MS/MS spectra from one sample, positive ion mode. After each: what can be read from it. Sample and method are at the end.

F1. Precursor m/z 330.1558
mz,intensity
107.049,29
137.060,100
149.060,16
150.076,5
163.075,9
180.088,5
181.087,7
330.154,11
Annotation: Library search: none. Tentative formulas, best first: C15H24NO7+ 0.45. By mass alone: 150.076 C5H12NO4+, 107.049 C7H7O+. Observed at 0.7 min.

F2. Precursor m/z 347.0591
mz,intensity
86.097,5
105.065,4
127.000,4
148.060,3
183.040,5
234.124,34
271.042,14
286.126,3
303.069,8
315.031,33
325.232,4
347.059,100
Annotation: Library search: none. Formula: undetermined. Mass differences fit CO2 to 303.069. By mass alone: 86.097 C5H12N+. Commonly read as 86.097 (leucine or isoleucine immonium), though other structures fit. Observed at 0.7 min.

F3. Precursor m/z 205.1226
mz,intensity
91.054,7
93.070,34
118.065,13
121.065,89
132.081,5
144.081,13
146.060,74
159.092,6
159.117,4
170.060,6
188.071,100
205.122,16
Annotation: Composition C13H17O2+; not identified further. This scan alone may not settle the call. Some main peaks are unassigned, so the spectrum may be mixed. Observed at 1.3 min.

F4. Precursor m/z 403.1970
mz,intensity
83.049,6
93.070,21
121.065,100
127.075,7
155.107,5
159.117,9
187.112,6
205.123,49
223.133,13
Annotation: Ion C19H31O9+, likely [M+H]+ of C19H30O9; structure open. Observed at 1.4 min.
Fragment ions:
- 83.049 C5H7O+
- 93.070 C7H9+
- 121.065 C8H9O+
- 127.075 C7H11O2+
- 155.107 C9H15O2+
- 159.117 C12H15+
- 187.112 C13H15O+
- 205.123 C13H17O2+ (loss of C6H14O7)
- 223.133 C13H19O3+ (loss of C6H12O6)

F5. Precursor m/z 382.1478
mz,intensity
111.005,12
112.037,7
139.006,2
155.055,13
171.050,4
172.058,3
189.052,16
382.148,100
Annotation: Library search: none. Tentative formulas, best first: C16H25NNaO8+ 0.66. Top candidate: [M+Na]+ of C16H25NO8. Under C16H25NNaO8+: main product ions: 189.052 C9H10NaO3+, 172.058 C5H11NNaO4+, 171.050 C4H11O7+, 155.055 C4H11O6+, 112.037 C3H7NNaO2+, 111.005 C3H4NaO3+. Observed at 1.4 min.

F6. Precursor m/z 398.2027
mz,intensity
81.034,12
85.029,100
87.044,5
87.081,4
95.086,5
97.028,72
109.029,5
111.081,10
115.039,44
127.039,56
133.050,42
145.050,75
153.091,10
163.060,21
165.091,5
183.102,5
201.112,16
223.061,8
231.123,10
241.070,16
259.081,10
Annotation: [M+NH4]+ of C16H28O10; a weak lead is C=C(C)CCOC1OC(COC2OCC(O)C(O)C2O)C(O)C(O)C1O or something close to it. Observed at 1.8 min.
Possible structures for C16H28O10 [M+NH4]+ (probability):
- C=C(C)CCOC1OC(COC2OCC(O)C(O)C2O)C(O)C(O)C1O: 0.08
- C=C(C)CCOC1OC(COC2OC(CO)C(O)C2O)C(O)C(O)C1O: 0.05
- CCC=CCOC1OC(COC2OCC(O)C(O)C2O)C(O)C(O)C1O: 0.05
- none of these: 0.82
Fragment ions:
- 81.034 C5H5O+
- 85.029 C4H5O2+
- 87.044 C4H7O2+
- 87.081 C5H11O+
- 95.086 C7H11+
- 97.028 C5H5O2+
- 109.029 C6H5O2+
- 111.081 C7H11O+
- 115.039 C5H7O3+
- 127.039 C6H7O3+
- 133.050 C5H9O4+
- 145.050 C6H9O4+
- 153.091 C9H13O2+
- 163.060 C6H11O5+
- 165.091 C10H13O2+
- 183.102 C10H15O3+
- 201.112 C10H17O4+ (loss of C6H15NO6)
- 231.123 C11H19O5+ (loss of C5H13NO5)

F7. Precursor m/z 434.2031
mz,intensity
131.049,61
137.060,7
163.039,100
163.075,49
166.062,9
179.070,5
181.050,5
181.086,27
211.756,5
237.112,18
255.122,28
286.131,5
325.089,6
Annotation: [M+NH4]+ of C19H28O10; a weak lead is COc1cc(C=CCO)ccc1OC(CO)COC1OC(CO)C(O)C(O)C1O or something close to it. This scan alone may not settle the call. Observed at 1.9 min.
Possible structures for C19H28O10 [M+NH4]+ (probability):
- COc1cc(C=CCO)ccc1OC(CO)COC1OC(CO)C(O)C(O)C1O: 0.23
- COc1cc(C=CCOC(CO)COC2OC(CO)C(O)C(O)C2O)ccc1O: 0.11
- none of these: 0.66
Fragment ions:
- 131.049 C9H7O+
- 137.060 C8H9O2+
- 163.039 C9H7O3+
- 163.075 C10H11O2+
- 179.070 C10H11O3+
- 181.050 C9H9O4+
- 181.086 C10H13O3+
- 237.112 C13H17O4+ (loss of C6H15NO6)
- 255.122 C13H19O5+ (loss of C6H13NO5)

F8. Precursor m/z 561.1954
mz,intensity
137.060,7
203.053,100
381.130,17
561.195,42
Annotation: [M+Na]+ of C26H34O12; probably Tanegoside (Not validated), COc1cc(C2OCC(C(OC3OC(CO)C(O)C(O)C3O)c3ccc(O)c(OC)c3)C2CO)ccc1O or a near isomer. Likely class: Lignan glycosides. Observed at 1.9 min.
Possible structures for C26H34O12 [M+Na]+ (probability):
- Tanegoside (Not validated), COc1cc(C2OCC(C(OC3OC(CO)C(O)C(O)C3O)c3ccc(O)c(OC)c3)C2CO)ccc1O: 0.18
- none of these: 0.82
Fragment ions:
- 137.060 C8H9O2+
- 203.053 C6H12NaO6+
- 381.130 C20H22NaO6+ (loss of C6H12O6)
- 561.195 precursor

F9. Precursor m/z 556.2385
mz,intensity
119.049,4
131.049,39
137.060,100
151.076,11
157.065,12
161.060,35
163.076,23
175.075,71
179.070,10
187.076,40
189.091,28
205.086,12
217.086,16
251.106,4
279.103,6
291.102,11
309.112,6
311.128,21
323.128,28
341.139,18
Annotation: [M+NH4]+ of C26H34O12; a weak lead is COc1cc(C(OC2OC(CO)C(O)C(O)C2O)C(CO)Oc2ccc(C=CCO)cc2OC)ccc1O or something close to it. Observed at 2.0 min.
Possible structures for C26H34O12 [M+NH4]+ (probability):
- Citrusin A, COc1cc(C=CCO)ccc1OC(CO)C(O)c1ccc(OC2OC(CO)C(O)C(O)C2O)c(OC)c1: 0.30
- COc1ccc(C(OC2OC(CO)C(O)C(O)C2O)C(CO)Oc2ccc(C=CCO)cc2OC)cc1O: 0.13
- COc1cc(C(OC2OC(CO)C(O)C(O)C2O)C(CO)Oc2ccc(C=CCO)cc2OC)ccc1O: 0.11
- COc1cc(C(O)C(CO)Oc2ccc(C=CCOC3OC(CO)C(O)C(O)C3O)cc2OC)ccc1O: 0.07
- COc1cc(C(O)C(COC2OC(CO)C(O)C(O)C2O)Oc2ccc(C=CCO)cc2OC)ccc1O: 0.07
- none of these: 0.32
Fragment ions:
- 119.049 C8H7O+
- 131.049 C9H7O+
- 137.060 C8H9O2+
- 151.076 C9H11O2+
- 157.065 C11H9O+
- 161.060 C10H9O2+
- 163.076 C10H11O2+
- 175.075 C11H11O2+
- 179.070 C10H11O3+
- 187.076 C12H11O2+
- 189.091 C12H13O2+
- 205.086 C12H13O3+
- 217.086 C13H13O3+
- 251.106 C17H15O2+
- 279.103 C18H15O3+
- 291.102 C19H15O3+

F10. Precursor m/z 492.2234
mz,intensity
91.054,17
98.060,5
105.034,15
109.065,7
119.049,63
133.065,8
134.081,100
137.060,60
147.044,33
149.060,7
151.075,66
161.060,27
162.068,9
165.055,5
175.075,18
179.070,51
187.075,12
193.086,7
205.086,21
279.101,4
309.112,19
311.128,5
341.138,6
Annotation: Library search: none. Tentative formulas, best first: C25H34NO9+ 0.81. Top candidate: [M+NH4]+ of C25H30O9. Under C25H34NO9+: fragment formulas: 341.138 C20H21O5+, 311.128 C19H19O4+, 205.086 C12H13O3+, 193.086 C11H13O3+, 187.075 C12H11O2+, 179.070 C10H11O3+, 175.075 C11H11O2+, 165.055 C9H9O3+, 161.060 C10H9O2+, 151.075 C9H11O2+, 149.060 C9H9O2+, 147.044 C9H7O2+, 137.060 C8H9O2+, 133.065 C9H9O+, 119.049 C8H7O+, 109.065 C7H9O+, 105.034 C7H5O+, 91.054 C7H7+. Observed at 2.1 min.

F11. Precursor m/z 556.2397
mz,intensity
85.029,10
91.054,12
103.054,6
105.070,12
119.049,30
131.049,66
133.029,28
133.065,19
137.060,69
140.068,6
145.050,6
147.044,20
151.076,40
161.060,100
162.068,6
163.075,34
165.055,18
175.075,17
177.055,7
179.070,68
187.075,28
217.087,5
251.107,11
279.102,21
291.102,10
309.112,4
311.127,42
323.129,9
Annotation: [M+NH4]+ of C26H34O12; a weak lead is COc1cc(C(OC2OC(CO)C(O)C(O)C2O)C(CO)Oc2ccc(C=CCO)cc2OC)ccc1O or something close to it. Observed at 2.2 min.
Possible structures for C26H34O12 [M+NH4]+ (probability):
- Citrusin A, COc1cc(C=CCO)ccc1OC(CO)C(O)c1ccc(OC2OC(CO)C(O)C(O)C2O)c(OC)c1: 0.30
- COc1ccc(C(OC2OC(CO)C(O)C(O)C2O)C(CO)Oc2ccc(C=CCO)cc2OC)cc1O: 0.13
- COc1cc(C(OC2OC(CO)C(O)C(O)C2O)C(CO)Oc2ccc(C=CCO)cc2OC)ccc1O: 0.11
- COc1cc(C(O)C(CO)Oc2ccc(C=CCOC3OC(CO)C(O)C(O)C3O)cc2OC)ccc1O: 0.07
- COc1cc(C(O)C(COC2OC(CO)C(O)C(O)C2O)Oc2ccc(C=CCO)cc2OC)ccc1O: 0.07
- none of these: 0.32
Fragment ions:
- 85.029 C4H5O2+
- 91.054 C7H7+
- 103.054 C8H7+
- 105.070 C8H9+
- 119.049 C8H7O+
- 131.049 C9H7O+
- 133.029 C8H5O2+
- 133.065 C9H9O+
- 137.060 C8H9O2+
- 145.050 C6H9O4+
- 147.044 C9H7O2+
- 151.076 C9H11O2+
- 161.060 C10H9O2+
- 163.075 C10H11O2+
- 165.055 C9H9O3+
- 175.075 C11H11O2+
- 177.055 C10H9O3+
- 179.070 C10H11O3+
- 187.075 C12H11O2+
- 217.087 C13H13O3+
- 251.107 C17H15O2+
- 279.102 C18H15O3+
- 291.102 C19H15O3+

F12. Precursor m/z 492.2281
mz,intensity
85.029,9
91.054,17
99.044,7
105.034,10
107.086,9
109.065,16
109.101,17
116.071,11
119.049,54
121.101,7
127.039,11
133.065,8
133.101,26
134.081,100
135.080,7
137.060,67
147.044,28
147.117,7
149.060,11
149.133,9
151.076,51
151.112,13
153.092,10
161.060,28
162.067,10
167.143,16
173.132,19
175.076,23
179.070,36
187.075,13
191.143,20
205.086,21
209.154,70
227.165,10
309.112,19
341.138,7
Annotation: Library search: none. Tentative formulas, best first: C18H38NO14+ 0.42; C31H30N3O3+ 0.13. By mass alone: 173.132 C13H17+, 167.143 C11H19O+, 153.092 C9H13O2+, 151.112 C10H15O+, 149.133 C11H17+, 147.117 C11H15+, 135.080 C9H11O+, 134.081 C5H12NO3+, 133.101 C10H13+, 121.101 C9H13+, 116.071 C5H10NO2+, 109.101 C8H13+, 109.065 C7H9O+, 107.086 C8H11+, 99.044 C5H7O2+, 91.054 C7H7+, 85.029 C4H5O2+. Commonly read as 91.054 (benzyl or tropylium), though other structures fit. Observed at 2.3 min.

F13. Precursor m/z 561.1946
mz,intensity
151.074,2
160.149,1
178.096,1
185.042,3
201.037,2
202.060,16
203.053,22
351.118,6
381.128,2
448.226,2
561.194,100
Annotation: [M+Na]+ of C26H34O12; a weak lead is COc1cc(C(OC2OC(CO)C(O)C(O)C2O)C(CO)Oc2ccc(C=CCO)cc2OC)ccc1O or something close to it. Observed at 2.3 min.
Possible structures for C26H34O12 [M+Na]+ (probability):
- COc1cc(C(OC2OC(CO)C(O)C(O)C2O)C(CO)Oc2ccc(C=CCO)cc2OC)ccc1O: 0.23
- COc1ccc(C(OC2OC(CO)C(O)C(O)C2O)C(CO)Oc2ccc(C=CCO)cc2OC)cc1O: 0.10
- Citrusin A, COc1cc(C=CCO)ccc1OC(CO)C(O)c1ccc(OC2OC(CO)C(O)C(O)C2O)c(OC)c1: 0.06
- COc1cc(C(O)C(COC2OC(CO)C(O)C(O)C2O)Oc2ccc(C=CCO)cc2OC)ccc1O: 0.05
- none of these: 0.56
Fragment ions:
- 185.042 C6H10NaO5+
- 201.037 C6H10NaO6+
- 202.060 C10H11NaO3+•
- 203.053 C6H12NaO6+
- 561.194 precursor

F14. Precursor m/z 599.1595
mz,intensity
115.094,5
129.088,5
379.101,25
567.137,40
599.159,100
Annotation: Composition C24H32NaO16+; not identified further. This scan alone may not settle the call. Observed at 2.4 min.

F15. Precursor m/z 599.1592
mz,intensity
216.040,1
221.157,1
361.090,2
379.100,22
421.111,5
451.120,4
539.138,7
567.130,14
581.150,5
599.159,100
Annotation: Ion C24H32NaO16+, likely [M+Na]+ of C24H32O16; structure open. Observed at 2.5 min.
Fragment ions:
- 379.100 C16H20NaO9+
- 421.111 C18H22NaO10+ (loss of C6H10O6)
- 451.120 C19H24NaO11+ (loss of C5H8O5)
- 539.138 C22H28NaO14+ (loss of C2H4O2)
- 567.130 C23H28NaO15+ (loss of CH4O)
- 581.150 C24H30NaO15+ (loss of H2O)
- 599.159 precursor

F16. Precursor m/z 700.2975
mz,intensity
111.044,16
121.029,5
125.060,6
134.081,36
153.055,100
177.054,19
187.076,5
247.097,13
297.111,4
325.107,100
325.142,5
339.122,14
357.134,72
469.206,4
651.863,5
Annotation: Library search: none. Tentative formulas, best first: C36H46NO13+ 0.51. Under C36H46NO13+: assigned ions: 469.206 C23H33O10+, 357.134 C20H21O6+, 339.122 C20H19O5+, 325.107 C19H17O5+, 297.111 C18H17O4+, 247.097 C14H15O4+, 187.076 C12H11O2+, 177.054 C10H9O3+, 153.055 C8H9O3+, 125.060 C7H9O2+, 121.029 C7H5O2+, 111.044 C6H7O2+. Observed at 2.7 min.

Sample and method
Organism or sample type: Cucumis melo
MS platform: q-exactive
Treatment: untreated seeds (control)
Time: 45 days plant
Material: stem
Study: Bacterized plants 2 - control and 3610
Repository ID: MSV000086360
